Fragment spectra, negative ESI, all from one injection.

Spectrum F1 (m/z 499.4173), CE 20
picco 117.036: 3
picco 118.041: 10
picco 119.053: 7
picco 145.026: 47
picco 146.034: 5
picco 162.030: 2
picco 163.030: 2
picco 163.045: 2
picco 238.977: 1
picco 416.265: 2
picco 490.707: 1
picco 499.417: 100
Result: The ion is C33H55O3-. This scan alone may not settle the call. Retention 5.4 min.

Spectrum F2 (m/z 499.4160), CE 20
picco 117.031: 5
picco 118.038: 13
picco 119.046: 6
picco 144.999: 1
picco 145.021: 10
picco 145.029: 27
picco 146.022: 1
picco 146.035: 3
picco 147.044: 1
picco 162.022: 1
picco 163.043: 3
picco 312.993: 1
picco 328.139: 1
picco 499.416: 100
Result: The ion is C33H55O3-. This scan alone may not settle the call. Retention 5.4 min.

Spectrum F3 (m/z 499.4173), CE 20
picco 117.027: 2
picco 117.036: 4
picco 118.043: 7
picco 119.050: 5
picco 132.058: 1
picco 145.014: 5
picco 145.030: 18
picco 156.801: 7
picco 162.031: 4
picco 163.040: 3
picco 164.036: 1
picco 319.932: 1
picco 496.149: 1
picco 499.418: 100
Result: [M-H]- of C33H56O3; probably tetracosyl 3-(4-hydroxyphenyl)prop-2-enoate, CCCCCCCCCCCCCCCCCCCCCCCCOC(=O)C=Cc1ccc(O)cc1 or a near isomer. Class: Cinnamic acids and derivatives. Confidence 0.73. Retention 5.4 min.
Chance of each structure for C33H56O3 [M-H]-: 0.73 tetracosyl 3-(4-hydroxyphenyl)prop-2-enoate, CCCCCCCCCCCCCCCCCCCCCCCCOC(=O)C=Cc1ccc(O)cc1; 0.27 not listed
Fragment ions: m/z 499.418 precursor; m/z 163.040 C9H7O3-; m/z 145.030 C9H5O2-; m/z 119.050 C8H7O-

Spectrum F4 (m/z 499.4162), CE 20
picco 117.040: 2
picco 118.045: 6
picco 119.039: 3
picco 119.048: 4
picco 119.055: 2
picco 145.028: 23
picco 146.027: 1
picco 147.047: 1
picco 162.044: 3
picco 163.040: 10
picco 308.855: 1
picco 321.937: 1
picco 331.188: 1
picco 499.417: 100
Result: The ion is C33H55O3-. This scan alone may not settle the call. Retention 5.4 min.

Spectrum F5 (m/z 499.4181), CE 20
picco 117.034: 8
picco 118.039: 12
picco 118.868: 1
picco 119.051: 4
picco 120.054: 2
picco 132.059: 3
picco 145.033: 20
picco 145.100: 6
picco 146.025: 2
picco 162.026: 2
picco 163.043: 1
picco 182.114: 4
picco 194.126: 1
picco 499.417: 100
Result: The ion is C33H55O3-. This scan alone may not settle the call. Retention 5.4 min.

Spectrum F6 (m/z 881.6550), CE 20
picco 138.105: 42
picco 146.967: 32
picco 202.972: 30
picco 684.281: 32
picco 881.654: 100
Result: Ion formula probably C54H89O9-. This scan alone may not settle the call. Retention 5.6 min.

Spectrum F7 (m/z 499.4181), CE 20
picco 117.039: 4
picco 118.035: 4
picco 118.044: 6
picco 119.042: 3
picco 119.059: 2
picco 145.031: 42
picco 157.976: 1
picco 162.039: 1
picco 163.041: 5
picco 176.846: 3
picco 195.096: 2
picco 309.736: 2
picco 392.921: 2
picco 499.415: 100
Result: [M-H]- of C33H56O3; probably tetracosyl 3-(4-hydroxyphenyl)prop-2-enoate, CCCCCCCCCCCCCCCCCCCCCCCCOC(=O)C=Cc1ccc(O)cc1 or a near isomer. Class: Cinnamic acids and derivatives. This scan alone may not settle the call. Confidence 0.72. Retention 5.4 min.
Chance of each structure for C33H56O3 [M-H]-: 0.72 tetracosyl 3-(4-hydroxyphenyl)prop-2-enoate, CCCCCCCCCCCCCCCCCCCCCCCCOC(=O)C=Cc1ccc(O)cc1; 0.28 not listed
Fragment ions: m/z 499.415 precursor; m/z 145.031 C9H5O2-

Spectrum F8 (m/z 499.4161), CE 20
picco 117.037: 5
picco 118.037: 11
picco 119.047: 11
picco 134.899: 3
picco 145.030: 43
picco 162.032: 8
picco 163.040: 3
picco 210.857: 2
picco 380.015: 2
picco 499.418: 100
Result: Tentatively tetracosyl 3-(4-hydroxyphenyl)prop-2-enoate, CCCCCCCCCCCCCCCCCCCCCCCCOC(=O)C=Cc1ccc(O)cc1 or a related isomer (C33H56O3, [M-H]-). This scan alone may not settle the call. Confidence 0.59. Retention 5.4 min.
Chance of each structure for C33H56O3 [M-H]-: 0.59 tetracosyl 3-(4-hydroxyphenyl)prop-2-enoate, CCCCCCCCCCCCCCCCCCCCCCCCOC(=O)C=Cc1ccc(O)cc1; 0.41 not listed
Fragment ions: m/z 499.418 precursor; m/z 163.040 C9H7O3-; m/z 145.030 C9H5O2-

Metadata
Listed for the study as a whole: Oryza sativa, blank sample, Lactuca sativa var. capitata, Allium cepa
MS platform: Waters Xevo G2 Q-Tof
Sample: tissue: fruit; organism: Fragaria x ananassa
Study: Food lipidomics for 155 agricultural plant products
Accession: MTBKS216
